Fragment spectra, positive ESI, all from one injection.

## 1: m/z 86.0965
41.0392 : 93 [C3H5+ (loss of C2H7N)]
43.0537 : 54 [C3H7+ (loss of C2H5N)]
44.0142 : 100
44.0496 : 19 [C2H6N+ (loss of C3H6)]
57.9382 : 31
58.0645 : 57 [C3H8N+ (loss of C2H4)]
59.0692 : 44
69.0679 : 20
86.0970 : 45 [C5H12N+ (precursor)]
Likely formula C5H11N ([M+H]+, ion C5H12N+). Confidence 0.73.

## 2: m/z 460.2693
46.0659 : 100 [C2H8N+]
64.9767 : 6
86.0614 : 5
119.0856 : 40 [C9H11+]
135.0802 : 16 [C9H11O+]
164.0811 : 4
169.9646 : 4
173.0182 : 7
274.0826 : 5
323.9503 : 7
326.7689 : 3
340.1903 : 5 [C21H26NO3+]
353.8288 : 4
382.8678 : 5
407.3293 : 5
428.8214 : 4
Tentative composition C26H38NO6+. Confidence 0.60.

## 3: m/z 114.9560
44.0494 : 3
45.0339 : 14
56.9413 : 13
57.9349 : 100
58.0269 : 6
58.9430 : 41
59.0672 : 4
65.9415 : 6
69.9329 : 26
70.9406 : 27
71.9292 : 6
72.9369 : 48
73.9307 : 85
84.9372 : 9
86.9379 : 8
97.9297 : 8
Reads as inorganic or metal-containing ion. Confidence 0.80.

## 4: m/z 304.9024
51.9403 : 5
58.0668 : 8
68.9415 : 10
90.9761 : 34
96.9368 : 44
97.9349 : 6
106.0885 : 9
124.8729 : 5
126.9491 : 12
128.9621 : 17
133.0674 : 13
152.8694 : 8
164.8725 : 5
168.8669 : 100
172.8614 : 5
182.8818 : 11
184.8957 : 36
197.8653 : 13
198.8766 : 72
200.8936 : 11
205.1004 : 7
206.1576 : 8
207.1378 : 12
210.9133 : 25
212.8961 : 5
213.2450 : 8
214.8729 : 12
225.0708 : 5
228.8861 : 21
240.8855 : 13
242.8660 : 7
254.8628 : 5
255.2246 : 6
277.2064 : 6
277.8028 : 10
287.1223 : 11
Reads as inorganic or metal-containing ion. Confidence 0.80.

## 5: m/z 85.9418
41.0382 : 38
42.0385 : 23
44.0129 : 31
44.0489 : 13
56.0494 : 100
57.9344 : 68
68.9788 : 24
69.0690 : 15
No confident formula. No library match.

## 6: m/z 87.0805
43.0172 : 9 [C2H3O+ (loss of C3H8)]
43.0415 : 21
45.0339 : 47 [C2H5O+ (loss of C3H6)]
55.0542 : 100 [C4H7+ (loss of CH4O)]
55.0816 : 3
59.0497 : 7 [C3H7O+ (loss of C2H4)]
69.9331 : 21
69.9918 : 30
70.0540 : 6
70.9416 : 3
71.0141 : 35
Likely formula C5H10O ([M+H]+, ion C5H11O+). The call may need more than this one scan. Confidence 0.70.
Chance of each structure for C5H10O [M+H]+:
- 0.07 2-Pentanone, CCCC(C)=O
- 0.04 PRENOL, CC(C)=CCO
- 0.03 2-penten-1-ol, CCC=CCO
- 0.86 not listed

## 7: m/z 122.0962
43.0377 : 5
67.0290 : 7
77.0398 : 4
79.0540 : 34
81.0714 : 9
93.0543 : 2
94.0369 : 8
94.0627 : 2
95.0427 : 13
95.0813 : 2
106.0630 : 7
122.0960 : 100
Tentative composition C8H12N+. The call may need more than this one scan.

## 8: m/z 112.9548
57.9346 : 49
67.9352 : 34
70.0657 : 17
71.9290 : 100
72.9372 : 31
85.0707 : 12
Reads as inorganic or metal-containing ion. Confidence 0.80.

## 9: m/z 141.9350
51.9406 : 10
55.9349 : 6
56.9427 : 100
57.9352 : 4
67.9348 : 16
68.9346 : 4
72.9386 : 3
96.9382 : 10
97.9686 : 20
Reads as inorganic or metal-containing ion. Confidence 0.80.

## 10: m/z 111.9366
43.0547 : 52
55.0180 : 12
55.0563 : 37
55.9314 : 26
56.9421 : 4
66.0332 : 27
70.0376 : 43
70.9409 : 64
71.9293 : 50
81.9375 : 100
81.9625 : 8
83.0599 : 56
No confident formula. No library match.

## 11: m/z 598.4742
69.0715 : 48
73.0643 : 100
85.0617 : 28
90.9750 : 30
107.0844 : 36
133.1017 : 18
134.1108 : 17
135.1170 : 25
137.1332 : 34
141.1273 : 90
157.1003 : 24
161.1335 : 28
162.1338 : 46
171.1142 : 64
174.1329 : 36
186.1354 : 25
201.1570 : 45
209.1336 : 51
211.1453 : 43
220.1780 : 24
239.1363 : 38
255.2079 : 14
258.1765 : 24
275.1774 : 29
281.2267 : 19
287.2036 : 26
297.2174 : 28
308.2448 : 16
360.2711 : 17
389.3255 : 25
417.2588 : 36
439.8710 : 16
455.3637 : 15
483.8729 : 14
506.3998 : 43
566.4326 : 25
Small ions: 141.1273 C9H17O+, 135.1170 C10H15+, 73.0643 C4H9O+. No confident formula. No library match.

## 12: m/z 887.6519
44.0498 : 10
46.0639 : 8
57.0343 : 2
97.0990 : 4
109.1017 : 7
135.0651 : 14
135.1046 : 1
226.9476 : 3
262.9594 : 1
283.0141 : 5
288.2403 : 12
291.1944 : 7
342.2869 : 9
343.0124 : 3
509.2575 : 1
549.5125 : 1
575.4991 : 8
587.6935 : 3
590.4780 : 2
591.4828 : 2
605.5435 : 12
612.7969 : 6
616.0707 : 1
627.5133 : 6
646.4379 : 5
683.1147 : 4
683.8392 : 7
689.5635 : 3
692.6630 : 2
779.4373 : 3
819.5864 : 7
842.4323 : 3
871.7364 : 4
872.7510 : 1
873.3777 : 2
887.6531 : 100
Small ions: 135.0651 C5H11O4+, 44.0498 C2H6N+. No confident formula. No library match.

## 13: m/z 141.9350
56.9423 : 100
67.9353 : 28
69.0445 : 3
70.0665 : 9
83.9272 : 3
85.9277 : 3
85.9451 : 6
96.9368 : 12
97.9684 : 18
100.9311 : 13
Reads as inorganic or metal-containing ion. Confidence 0.80.

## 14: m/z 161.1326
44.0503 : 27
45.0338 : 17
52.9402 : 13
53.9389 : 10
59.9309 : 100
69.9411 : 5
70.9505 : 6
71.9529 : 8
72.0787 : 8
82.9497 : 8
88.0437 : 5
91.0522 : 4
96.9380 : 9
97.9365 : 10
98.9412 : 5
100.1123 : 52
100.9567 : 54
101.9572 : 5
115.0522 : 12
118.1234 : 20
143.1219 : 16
Mass differences fit H2O to 143.1219. No confident formula. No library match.

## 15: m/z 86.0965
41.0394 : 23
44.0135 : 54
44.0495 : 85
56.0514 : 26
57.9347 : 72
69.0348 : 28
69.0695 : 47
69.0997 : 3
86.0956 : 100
Tentative composition C5H12N+. The call may need more than this one scan.

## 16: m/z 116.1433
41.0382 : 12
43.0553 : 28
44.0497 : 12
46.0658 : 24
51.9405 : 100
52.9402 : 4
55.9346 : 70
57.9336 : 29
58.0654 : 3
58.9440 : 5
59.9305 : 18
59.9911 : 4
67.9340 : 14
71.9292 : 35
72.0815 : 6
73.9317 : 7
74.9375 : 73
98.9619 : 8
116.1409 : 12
Likely formula C7H17N ([M+H]+, ion C7H18N+). Some main peaks are unassigned, so the spectrum may be mixed.

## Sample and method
Source: Homo sapiens
Mass spectrometer: 6545 Q-TOF LC/MS
Dataset: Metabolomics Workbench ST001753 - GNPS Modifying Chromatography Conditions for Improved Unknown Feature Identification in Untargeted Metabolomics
